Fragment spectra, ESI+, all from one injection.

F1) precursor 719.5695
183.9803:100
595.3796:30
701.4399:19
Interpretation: Best ion formula, uncertain: C39H80N2O7P+. A better scan would help confirm this. RT = 1049 s

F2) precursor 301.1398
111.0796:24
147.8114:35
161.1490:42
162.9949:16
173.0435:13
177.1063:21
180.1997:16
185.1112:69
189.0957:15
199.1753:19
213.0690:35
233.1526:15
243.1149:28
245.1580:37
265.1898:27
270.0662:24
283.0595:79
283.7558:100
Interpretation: The ion is C16H22NaO4+. This ion alone may not settle the call. RT = 1060 s

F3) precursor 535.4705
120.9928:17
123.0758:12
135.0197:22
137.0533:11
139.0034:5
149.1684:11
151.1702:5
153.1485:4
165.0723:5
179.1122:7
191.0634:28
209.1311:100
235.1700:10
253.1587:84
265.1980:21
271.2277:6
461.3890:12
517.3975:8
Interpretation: The ion is C34H63O4+. A better scan would help confirm this. RT = 1078 s

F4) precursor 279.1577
149.0231:100 = C8H5O3+ (C8H18O lost)
Interpretation: Ion C16H23O4+, likely [M+H]+ of C16H22O4; structure open. Likely class: Benzene and substituted derivatives. Estimated probability 0.83. RT = 1098 s.
Chance of each structure for C16H22O4 [M+H]+: Dibutyl phthalate, CCCCOC(=O)c1ccccc1C(=O)OCCCC 0.30 | Diisobutyl phthalate, CC(C)COC(=O)c1ccccc1C(=O)OCC(C)C 0.05 | Octyl hydrogen phthalate, CCCCCCCCOC(=O)c1ccccc1C(=O)O 0.05 | other 0.60

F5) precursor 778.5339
146.9818:62 = C2H5NaO4P+
184.0733:5
313.2734:4
463.2222:5 = C23H37NaO6P+
573.4878:30 = C37H65O4+
595.4697:100
719.4618:24 = C39H69NaO8P+ (C3H9N lost)
778.5363:7 = C42H78NNaO8P+ precursor
Interpretation: Best ion formula, uncertain: C42H78NNaO8P+. Likely class: Glycerophospholipids. Estimated probability 0.51. RT = 1073 s

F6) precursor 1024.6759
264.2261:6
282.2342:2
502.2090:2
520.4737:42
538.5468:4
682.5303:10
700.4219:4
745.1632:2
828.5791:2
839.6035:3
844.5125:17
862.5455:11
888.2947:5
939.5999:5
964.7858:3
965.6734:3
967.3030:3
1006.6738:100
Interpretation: Best ion formula, uncertain: C52H98NO18+. RT = 1064 s

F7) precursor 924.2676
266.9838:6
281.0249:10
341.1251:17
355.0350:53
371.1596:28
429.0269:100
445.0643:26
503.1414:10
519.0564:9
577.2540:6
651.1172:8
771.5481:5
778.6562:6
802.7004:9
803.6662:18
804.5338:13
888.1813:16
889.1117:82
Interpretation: Likely siloxane background ion. A better scan would help confirm this. Estimated probability 0.93. RT = 1046 s

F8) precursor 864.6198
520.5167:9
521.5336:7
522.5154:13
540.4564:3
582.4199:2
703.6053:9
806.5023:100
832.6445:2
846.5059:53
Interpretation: Best ion formula, uncertain: C46H88NO13+. What was isolated is the M+2 isotope of that ion. RT = 1100 s

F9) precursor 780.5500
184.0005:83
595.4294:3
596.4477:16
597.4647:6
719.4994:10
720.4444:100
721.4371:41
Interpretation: The ion is C44H79NO8P+. A better scan would help confirm this. Some main peaks are unassigned, so the spectrum may be mixed. RT = 1059 s

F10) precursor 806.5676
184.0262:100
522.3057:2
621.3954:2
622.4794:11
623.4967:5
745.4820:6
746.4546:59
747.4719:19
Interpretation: Best ion formula, uncertain: C46H81NO8P+. Some main peaks are unassigned, so the spectrum may be mixed. RT = 1049 s

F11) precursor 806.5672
183.9797:100
622.4460:6 = C32H65NO8P+ (C14H16 lost)
623.4687:3
720.3904:2
721.3871:3
745.6328:4
746.4388:31
747.4203:12
Interpretation: Ion C46H81NO8P+, likely [M+H]+ of C46H80NO8P; structure open. A better scan would help confirm this. Estimated probability 0.93. RT = 1084 s

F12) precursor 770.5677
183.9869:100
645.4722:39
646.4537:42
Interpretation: Best ion formula, uncertain: C43H81NO8P+. A better scan would help confirm this. RT = 1086 s

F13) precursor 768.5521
183.9939:100
627.5712:12 = C42H75O3+ (CH4NO5P lost)
708.4632:10
709.5320:10
Interpretation: Best ion formula, uncertain: C43H79NO8P+. RT = 1067 s

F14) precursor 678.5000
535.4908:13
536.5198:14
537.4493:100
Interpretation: Best ion formula, uncertain: C44H69ClNO2+. A better scan would help confirm this. RT = 1084 s

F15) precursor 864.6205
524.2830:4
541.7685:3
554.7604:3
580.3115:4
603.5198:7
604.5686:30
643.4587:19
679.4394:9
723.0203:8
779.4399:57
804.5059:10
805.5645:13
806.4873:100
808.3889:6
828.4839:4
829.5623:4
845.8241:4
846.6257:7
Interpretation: Best ion formula, uncertain: C46H90NO11S+. A better scan would help confirm this. Some main peaks are unassigned, so the spectrum may be mixed. RT = 1036 s

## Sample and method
Instrument: LTQ Velos ETD
Study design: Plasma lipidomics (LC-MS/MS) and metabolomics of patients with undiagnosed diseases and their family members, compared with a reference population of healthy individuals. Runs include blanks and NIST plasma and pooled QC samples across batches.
Run type: pooled QC
Method: LC-MS/MS lipidomics, positive mode
Study: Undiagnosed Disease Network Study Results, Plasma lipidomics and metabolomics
